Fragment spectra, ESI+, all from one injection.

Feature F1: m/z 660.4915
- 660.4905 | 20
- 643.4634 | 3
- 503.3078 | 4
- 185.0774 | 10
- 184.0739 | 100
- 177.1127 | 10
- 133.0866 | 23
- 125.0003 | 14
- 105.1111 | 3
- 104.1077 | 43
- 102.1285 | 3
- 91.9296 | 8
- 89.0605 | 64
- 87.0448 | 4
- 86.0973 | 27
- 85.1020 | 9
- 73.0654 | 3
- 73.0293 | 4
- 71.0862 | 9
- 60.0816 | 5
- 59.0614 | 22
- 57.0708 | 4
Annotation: Low-mass fragments fit 104.1077 C5H14NO+, 89.0605 C4H9O2+, 86.0973 C5H12N+, 85.1020 C6H13+, 71.0862 C5H11+, 59.0614 C2H7N2+. Commonly read as 104.1077 (choline), 89.0605 (polyethylene glycol unit), though other structures fit. No formula scored well. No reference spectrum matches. RT = 166 s

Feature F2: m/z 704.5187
- 704.5139 | 35 = C34H74NO13+ precursor
- 687.4905 | 9 = C34H71O13+ loss of NH3
- 443.7516 | 5
- 189.2090 | 6
- 184.0738 | 22
- 177.1127 | 26 = C8H17O4+
- 133.0861 | 56 = C6H13O3+
- 117.0917 | 8 = C6H13O2+
- 102.1280 | 8
- 91.9293 | 24
- 89.0605 | 100 = C4H9O2+
- 87.0447 | 22 = C4H7O2+
- 85.1019 | 12 = C6H13+
- 73.0656 | 10 = C4H9O+
- 73.0292 | 9 = C3H5O2+
- 71.0863 | 24 = C5H11+
- 69.0749 | 6
- 62.9666 | 6
- 59.0614 | 47
- 57.0707 | 5 = C4H9+
Annotation: [M+NH4]+ of C34H70O13; a weak lead is CCCCCCCCCCOCCOCCOCCOCCOCCOCCOCCOCCOCCOCCOCCOCCO or something close to it. Confidence 0.59. RT = 165 s.
Ranked candidates for C34H70O13 [M+NH4]+: CCCCCCCCCCOCCOCCOCCOCCOCCOCCOCCOCCOCCOCCOCCOCCO: 0.59; something else: 0.41

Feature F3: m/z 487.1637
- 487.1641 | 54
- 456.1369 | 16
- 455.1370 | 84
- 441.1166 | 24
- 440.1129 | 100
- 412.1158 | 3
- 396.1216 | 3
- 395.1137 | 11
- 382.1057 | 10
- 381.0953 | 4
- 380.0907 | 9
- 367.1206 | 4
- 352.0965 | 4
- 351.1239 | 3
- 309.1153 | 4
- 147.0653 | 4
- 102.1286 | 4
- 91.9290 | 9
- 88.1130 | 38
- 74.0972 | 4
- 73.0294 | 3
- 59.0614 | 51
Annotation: Low-mass fragments fit 88.1130 C5H14N+, 59.0614 C2H7N2+. No formula scored well. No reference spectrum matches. RT = 165 s

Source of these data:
Organism: Homo sapiens
Acquired on: Q-Exactive
Preparation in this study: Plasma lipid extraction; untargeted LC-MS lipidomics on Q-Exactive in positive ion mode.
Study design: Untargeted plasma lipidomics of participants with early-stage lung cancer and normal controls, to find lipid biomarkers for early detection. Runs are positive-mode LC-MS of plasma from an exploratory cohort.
Material: plasma
Method: positive mode LC-MS, Q-Exactive
Clinical group: normal control
Dataset: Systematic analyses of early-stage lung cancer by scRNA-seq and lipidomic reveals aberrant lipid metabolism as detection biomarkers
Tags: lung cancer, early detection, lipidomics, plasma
